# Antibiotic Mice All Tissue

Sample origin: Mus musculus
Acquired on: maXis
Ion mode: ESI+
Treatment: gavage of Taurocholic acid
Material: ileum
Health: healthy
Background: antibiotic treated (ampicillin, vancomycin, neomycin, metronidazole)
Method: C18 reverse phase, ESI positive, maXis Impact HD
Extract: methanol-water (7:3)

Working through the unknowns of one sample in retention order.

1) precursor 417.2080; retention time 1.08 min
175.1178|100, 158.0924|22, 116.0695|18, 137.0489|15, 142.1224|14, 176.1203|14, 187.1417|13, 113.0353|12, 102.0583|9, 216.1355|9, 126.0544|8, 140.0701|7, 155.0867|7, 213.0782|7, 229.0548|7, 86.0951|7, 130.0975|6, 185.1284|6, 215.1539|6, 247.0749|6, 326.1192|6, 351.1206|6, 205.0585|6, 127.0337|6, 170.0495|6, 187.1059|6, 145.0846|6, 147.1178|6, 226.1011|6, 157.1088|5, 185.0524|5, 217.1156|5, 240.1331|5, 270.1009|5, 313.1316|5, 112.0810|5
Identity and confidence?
Small ions: 116.0695 C5H10NO2+, 86.0951 C5H12N+.

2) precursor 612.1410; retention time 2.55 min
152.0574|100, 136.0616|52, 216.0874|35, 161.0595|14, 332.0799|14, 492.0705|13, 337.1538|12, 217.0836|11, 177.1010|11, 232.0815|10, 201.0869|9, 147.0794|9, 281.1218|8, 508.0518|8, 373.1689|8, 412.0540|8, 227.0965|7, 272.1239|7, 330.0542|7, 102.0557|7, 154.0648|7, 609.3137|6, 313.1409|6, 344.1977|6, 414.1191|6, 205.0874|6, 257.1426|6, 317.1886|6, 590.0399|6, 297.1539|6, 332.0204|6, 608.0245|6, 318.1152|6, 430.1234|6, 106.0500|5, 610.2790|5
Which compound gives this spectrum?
Small ions: 106.0500 C3H8NO3+, 102.0557 C4H8NO2+.

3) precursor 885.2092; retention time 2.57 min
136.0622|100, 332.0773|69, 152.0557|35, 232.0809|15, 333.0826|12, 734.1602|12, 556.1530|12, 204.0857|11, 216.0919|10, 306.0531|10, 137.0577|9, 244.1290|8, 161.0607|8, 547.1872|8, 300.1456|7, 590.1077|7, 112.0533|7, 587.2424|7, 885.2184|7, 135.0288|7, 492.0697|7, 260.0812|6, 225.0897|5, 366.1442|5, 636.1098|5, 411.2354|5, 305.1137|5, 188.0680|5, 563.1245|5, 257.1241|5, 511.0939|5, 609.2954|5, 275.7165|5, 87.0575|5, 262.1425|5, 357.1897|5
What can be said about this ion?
Tentative composition C30H39N12O16P2+. Class: Pyrimidine nucleotides. Confidence 0.61.
Chance of each structure for C30H38N12O16P2 [M+H]+: Cc1cn(C2CC(OP(=O)(O)OCC3OC(n4cnc5c(N)ncnc54)CC3OP(=O)(O)OCC3OC(n4cnc5c(=O)[nH]c(N)nc54)CC3O)C(CO)O2)c(=O)[nH]c1=O, p=0.34; Cc1cn(C2CC(O)C(COP(=O)(O)OC3CC(n4cnc5c(=O)[nH]c(N)nc54)OC3COP(=O)(O)OC3CC(n4cnc5c(N)ncnc54)OC3CO)O2)c(=O)[nH]c1=O, p=0.11; Cc1cn(C2CC(OP(=O)(O)OCC3OC(n4cnc5c(=O)[nH]c(N)nc54)CC3OP(=O)(O)OCC3OC(n4cnc5c(N)ncnc54)CC3O)C(CO)O2)c(=O)[nH]c1=O, p=0.08; none of these, p=0.47
